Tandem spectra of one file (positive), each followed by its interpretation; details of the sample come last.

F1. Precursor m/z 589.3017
464.2177:100[C31H30NO3+] 465.2224:67[C26H31N3O5+•] 466.2313:44[C26H32N3O5+] 421.2360:30[C28H29N4+] 589.2993:28[C33H41N4O6+ (precursor)] 406.2123:21 346.1916:21 348.2067:20[C24H28O2+•] 392.1978:11[C28H26NO+] 467.2377:10 422.2357:8 299.1395:8 333.1841:7 469.2941:6 301.1583:6 501.2541:4 447.2162:4 349.2162:4
Annotation: Likely formula C33H40N4O6 ([M+H]+, ion C33H41N4O6+). (p = 0.86). Retention time: 279 s.
Candidates for C33H40N4O6 [M+H]+, with the chance of each: CC=C1C(=CC2=NC(=Cc3[nH]c(CC4NC(=O)C(CC)=C4C)c(C)c3CCC(=O)O)C(CCC(=O)O)=C2C)NC(=O)C1C (in silico), p=0.13 | other, p=0.87

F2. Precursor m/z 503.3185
503.3183:100[C24H48NaO9+ (precursor)] 445.3143:15[C24H45O7+] 446.3239:3
Annotation: Ion formula probably C24H48NaO9+. (p = 0.59). Retention time: 399 s.
Candidates for C24H48O9 [M+Na]+, with the chance of each: CCCCCCCCCCOCCOCCOCCOCCOCCOCCOCC(=O)O, p=0.43 | other, p=0.57

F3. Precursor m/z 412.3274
119.0842:100[C9H11+] 135.0800:18[C9H11O+] 107.0842:12[C8H11+] 120.0880:9 89.0593:7[C4H9O2+] 133.0824:4 91.0537:4 133.0689:3 83.0460:3 136.0800:2
Annotation: Tentatively CCCCCCCCOCCOCCOCCOCCOCCOCCO (C20H42O7, [M+NH4]+). Likely class: Organooxygen compounds. (p = 0.55). Retention time: 350 s.
Candidates for C20H42O7 [M+NH4]+, with the chance of each: CCCCCCCCOCCOCCOCCOCCOCCOCCO, p=0.55 | other, p=0.45

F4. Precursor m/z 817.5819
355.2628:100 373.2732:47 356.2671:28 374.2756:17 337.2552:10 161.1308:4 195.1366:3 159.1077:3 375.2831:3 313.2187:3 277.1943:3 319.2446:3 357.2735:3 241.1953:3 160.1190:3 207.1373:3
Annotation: The ion is C48H81O10+. This scan alone may not settle the call. Retention time: 289 s.

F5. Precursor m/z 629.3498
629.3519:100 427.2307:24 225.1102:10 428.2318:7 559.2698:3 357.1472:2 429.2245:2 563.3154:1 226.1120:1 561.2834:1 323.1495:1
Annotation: Unassigned. Retention time: 360 s.

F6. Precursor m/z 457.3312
149.0956:100[C10H13O+] 175.1471:38[C13H19+] 187.1481:35 411.3247:30 185.1319:28[C14H17+] 233.1537:24 161.1302:24 177.1642:23 231.1382:23 439.3204:22 199.1476:20[C15H19+] 189.1619:20[C14H21+] 119.0847:20[C9H11+] 173.1317:18[C13H17+] 393.3135:17[C28H41O+] 109.0997:16[C8H13+] 159.1164:16[C12H15+] 121.0991:15 107.0854:15[C8H11+] 193.1576:14[C13H21O+] 147.1156:13[C11H15+] 145.1005:12[C11H13+] 217.1591:12 421.3118:12 135.1151:11[C10H15+] 97.0644:11[C6H9O+] 149.1307:11[C11H17+] 440.3211:11 205.1605:11 131.0886:10 163.1449:9 201.1632:9[C15H21+] 327.2689:9 215.1774:8[C16H23+] 157.0993:8[C12H13+] 213.1656:8
Annotation: Likely formula C29H44O4 ([M+H]+, ion C29H45O4+). (p = 0.84). Retention time: 380 s.
Candidates for C29H44O4 [M+H]+, with the chance of each: 30-Norhederagenin, C=C1CCC2(C(=O)O)CCC3(C)C(=CCC4C5(C)CCC(O)C(C)(CO)C5CCC43C)C2C1, p=0.11 | CC(C)=CCCC1=C2C(CC3(C)C2CC(O)C2C4(C)CCC(O)C(C)C4CCC23C)OC1=O, p=0.04 | other, p=0.85

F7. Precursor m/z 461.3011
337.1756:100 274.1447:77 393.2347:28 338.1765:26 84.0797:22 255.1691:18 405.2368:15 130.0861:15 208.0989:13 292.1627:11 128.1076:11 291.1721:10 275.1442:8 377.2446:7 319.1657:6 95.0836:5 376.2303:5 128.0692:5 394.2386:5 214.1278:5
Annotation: The ion is C26H41N2O5+. This scan alone may not settle the call. Retention time: 300 s.

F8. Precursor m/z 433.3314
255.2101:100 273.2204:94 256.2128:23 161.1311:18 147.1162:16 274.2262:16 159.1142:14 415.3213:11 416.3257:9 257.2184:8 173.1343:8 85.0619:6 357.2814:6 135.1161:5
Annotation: The ion is C27H45O4+. Retention time: 427 s.

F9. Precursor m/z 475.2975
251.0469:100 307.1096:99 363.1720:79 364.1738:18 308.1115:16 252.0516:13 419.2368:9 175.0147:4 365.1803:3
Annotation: Ion formula probably C28H44O4P+. This spectrum alone may not be enough to confirm it. Retention time: 477 s.

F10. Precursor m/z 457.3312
187.1472:100[C14H19+] 173.1318:71[C13H17+] 227.1790:64 175.1475:63[C13H19+] 233.1532:61 161.1310:60[C12H17+] 171.1157:52[C13H15+] 439.3215:49 189.1625:49[C14H21+] 133.1000:45[C10H13+] 147.1152:45[C11H15+] 201.1632:38[C15H21+] 185.1316:34[C14H17+] 163.1460:31 145.1000:30[C11H13+] 119.0841:30[C9H11+] 107.0852:30[C8H11+] 159.1150:30[C12H15+] 273.1836:29[C18H25O2+] 199.1460:29[C15H19+] 207.1713:28 95.0853:28[C7H11+] 393.3153:26 213.1633:26[C16H21+] 457.3294:24[C29H45O4+ (precursor)] 259.1682:23[C17H23O2+] 121.1012:23[C9H13+] 421.3138:22 188.1510:21 245.1521:21[C16H21O2+] 135.1160:20[C10H15+] 219.1738:19[C15H23O+] 131.0845:19[C10H11+] 149.1301:18 231.1393:18 440.3241:18
Annotation: Likely formula C29H44O4 ([M+H]+, ion C29H45O4+). (p = 0.86). Retention time: 313 s.
Candidates for C29H44O4 [M+H]+, with the chance of each: 30-Norhederagenin, C=C1CCC2(C(=O)O)CCC3(C)C(=CCC4C5(C)CCC(O)C(C)(CO)C5CCC43C)C2C1, p=0.17 | other, p=0.83

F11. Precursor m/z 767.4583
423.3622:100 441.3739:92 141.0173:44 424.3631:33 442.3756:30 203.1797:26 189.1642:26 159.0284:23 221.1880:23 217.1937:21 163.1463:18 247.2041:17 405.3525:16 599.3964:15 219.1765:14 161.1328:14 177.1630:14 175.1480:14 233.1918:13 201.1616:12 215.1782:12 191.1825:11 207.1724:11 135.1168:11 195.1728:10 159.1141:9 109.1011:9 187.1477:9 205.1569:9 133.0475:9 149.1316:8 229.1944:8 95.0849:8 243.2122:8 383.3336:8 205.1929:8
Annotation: The ion is C41H67O13+. This scan alone may not settle the call. Retention time: 328 s.

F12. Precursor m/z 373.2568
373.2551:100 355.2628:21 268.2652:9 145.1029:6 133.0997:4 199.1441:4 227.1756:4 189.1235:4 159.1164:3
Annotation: Ion formula probably C18H38NaO6+. Another ion of the same compound would help confirm this. Retention time: 349 s.

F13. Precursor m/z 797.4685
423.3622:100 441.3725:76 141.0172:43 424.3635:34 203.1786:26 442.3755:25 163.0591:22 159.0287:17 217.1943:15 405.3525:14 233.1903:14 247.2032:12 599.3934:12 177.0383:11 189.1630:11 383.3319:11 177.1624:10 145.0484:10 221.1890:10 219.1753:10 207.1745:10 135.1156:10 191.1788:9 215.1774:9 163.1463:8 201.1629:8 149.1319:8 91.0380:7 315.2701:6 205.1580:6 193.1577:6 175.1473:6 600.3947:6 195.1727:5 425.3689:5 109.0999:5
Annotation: The ion is C42H69O14+. Retention time: 323 s.

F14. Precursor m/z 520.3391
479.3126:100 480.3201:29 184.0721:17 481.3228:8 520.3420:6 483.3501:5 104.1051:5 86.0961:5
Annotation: The ion is C26H51NO7P+. This scan alone may not settle the call. Retention time: 381 s.

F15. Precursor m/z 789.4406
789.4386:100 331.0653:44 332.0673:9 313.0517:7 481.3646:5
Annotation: The ion is C41H66NaO13+. Retention time: 328 s.

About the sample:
Source: Mus musculus
Mass spectrometer: maXis
Genotype: ChAT-Cre
Time: post-injection day 5
Material: fecal pellet
Treatment: control (no stimulation)
Method: C18 UHPLC maXis positive
Latitude and longitude as deposited: 34.15 N, 118.14 W
Extract: 50% methanol
Dataset: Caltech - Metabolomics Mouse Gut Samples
